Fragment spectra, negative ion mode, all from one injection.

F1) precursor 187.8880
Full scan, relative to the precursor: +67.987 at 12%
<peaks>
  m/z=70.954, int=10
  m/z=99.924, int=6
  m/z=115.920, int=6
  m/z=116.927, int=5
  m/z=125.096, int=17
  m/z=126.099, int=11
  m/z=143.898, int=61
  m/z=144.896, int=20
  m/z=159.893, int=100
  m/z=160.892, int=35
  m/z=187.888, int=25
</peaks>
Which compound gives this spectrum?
Reads as inorganic or metal-containing ion. Confidence 0.80. tR 1603 s. Energy setting: 21.5.

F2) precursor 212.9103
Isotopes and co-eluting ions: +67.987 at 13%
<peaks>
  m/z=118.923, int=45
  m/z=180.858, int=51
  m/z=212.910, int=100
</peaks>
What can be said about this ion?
Reads as inorganic or metal-containing ion. Confidence 0.80. tR 1600 s. Energy setting: 21.5.

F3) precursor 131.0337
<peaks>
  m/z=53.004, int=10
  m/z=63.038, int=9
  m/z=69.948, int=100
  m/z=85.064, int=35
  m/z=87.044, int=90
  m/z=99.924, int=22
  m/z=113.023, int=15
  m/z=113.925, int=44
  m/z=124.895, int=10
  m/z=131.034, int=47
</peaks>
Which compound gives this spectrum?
Precursor loses CO2 to 87.044. No formula scored well. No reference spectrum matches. The spectrum may be mixed. tR 1597 s. Energy setting: 21.5.

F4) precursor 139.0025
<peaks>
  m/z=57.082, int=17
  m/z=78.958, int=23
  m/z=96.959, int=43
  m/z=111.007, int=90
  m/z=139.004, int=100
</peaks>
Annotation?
Likely formula C6H4O4 ([M-H]-, ion C6H3O4-). The spectrum may be mixed. tR 1602 s. Energy setting: 21.5.

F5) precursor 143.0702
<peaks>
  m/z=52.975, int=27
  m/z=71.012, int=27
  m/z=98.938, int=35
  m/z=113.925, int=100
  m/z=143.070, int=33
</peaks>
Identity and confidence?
Reads as inorganic or metal-containing ion. This scan alone may not settle the call. Confidence 0.78. The spectrum may be mixed. tR 1602 s. Energy setting: 21.5.

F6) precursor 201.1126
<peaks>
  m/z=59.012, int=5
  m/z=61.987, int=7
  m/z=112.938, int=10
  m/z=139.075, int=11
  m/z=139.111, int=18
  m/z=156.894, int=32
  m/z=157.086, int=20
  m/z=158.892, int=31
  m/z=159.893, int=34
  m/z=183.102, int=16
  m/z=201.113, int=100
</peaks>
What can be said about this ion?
The ion is C10H17O4-. The spectrum may be mixed. tR 1602 s. Energy setting: 21.5.

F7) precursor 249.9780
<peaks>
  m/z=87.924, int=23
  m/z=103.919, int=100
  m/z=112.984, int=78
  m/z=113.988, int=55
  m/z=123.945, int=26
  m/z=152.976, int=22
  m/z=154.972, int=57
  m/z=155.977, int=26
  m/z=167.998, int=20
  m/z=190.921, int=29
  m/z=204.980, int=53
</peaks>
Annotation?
Reads as inorganic or metal-containing ion. Confidence 0.80. The spectrum may be mixed. tR 1596 s. Energy setting: 21.5.

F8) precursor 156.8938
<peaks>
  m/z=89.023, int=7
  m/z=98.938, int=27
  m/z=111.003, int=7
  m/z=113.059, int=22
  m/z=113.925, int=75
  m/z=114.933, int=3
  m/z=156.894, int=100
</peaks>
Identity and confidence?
Reads as inorganic or metal-containing ion. Confidence 0.80. The spectrum may be mixed. tR 1604 s. Energy setting: 21.5.

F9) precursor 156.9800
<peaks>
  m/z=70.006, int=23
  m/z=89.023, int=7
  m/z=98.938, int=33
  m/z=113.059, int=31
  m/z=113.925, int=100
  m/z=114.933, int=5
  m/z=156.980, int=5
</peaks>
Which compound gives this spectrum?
Reads as inorganic or metal-containing ion. Confidence 0.80. The spectrum may be mixed. tR 1597 s. Energy setting: 21.5.

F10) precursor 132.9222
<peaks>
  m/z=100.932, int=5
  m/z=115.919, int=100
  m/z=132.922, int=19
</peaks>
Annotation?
Reads as inorganic or metal-containing ion. This scan alone may not settle the call. Confidence 0.78. tR 1598 s. Energy setting: 21.5.

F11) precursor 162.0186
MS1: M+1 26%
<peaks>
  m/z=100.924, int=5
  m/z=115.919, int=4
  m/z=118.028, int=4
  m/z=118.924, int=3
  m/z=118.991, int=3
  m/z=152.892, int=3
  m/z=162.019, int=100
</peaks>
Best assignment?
Reads as inorganic or metal-containing ion. This scan alone may not settle the call. Confidence 0.78. tR 1598 s. Energy setting: 21.5.

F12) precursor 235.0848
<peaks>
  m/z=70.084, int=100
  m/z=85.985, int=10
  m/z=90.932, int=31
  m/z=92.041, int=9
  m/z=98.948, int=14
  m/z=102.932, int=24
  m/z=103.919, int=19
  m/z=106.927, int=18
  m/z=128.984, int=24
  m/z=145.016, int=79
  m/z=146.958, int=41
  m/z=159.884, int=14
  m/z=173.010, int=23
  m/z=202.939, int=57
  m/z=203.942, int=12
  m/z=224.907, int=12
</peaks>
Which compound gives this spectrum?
Reads as inorganic or metal-containing ion. This scan alone may not settle the call. Confidence 0.78. tR 1597 s. Energy setting: 21.5.

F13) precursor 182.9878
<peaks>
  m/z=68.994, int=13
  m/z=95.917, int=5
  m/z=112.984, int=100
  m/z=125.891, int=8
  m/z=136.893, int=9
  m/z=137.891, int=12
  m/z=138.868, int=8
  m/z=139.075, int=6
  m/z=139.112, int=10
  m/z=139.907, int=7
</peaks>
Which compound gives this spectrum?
Reads as inorganic or metal-containing ion. Confidence 0.80. The spectrum may be mixed. tR 1601 s. Energy setting: 21.5.

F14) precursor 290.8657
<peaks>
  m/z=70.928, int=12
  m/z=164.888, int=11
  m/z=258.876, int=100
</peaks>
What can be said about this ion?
Reads as inorganic or metal-containing ion. This scan alone may not settle the call. Confidence 0.78. tR 1599 s. Energy setting: 21.5.

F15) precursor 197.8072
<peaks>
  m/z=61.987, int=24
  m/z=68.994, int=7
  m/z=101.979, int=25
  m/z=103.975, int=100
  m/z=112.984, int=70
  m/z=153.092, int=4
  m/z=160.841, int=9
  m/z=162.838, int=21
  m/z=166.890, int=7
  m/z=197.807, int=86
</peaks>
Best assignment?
Reads as inorganic or metal-containing ion. Confidence 0.80. The spectrum may be mixed. tR 1599 s. Energy setting: 21.5.

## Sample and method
Species: Solanum lycopersicum
Acquired on: Thermo Q Exactive Plus Orbitrap
Strain: Moneymaker
Material: roots
Treatment: hypoxia (48 h waterlogging)
Extract: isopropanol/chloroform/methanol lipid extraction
Method: C30 reversed phase, negative mode
Run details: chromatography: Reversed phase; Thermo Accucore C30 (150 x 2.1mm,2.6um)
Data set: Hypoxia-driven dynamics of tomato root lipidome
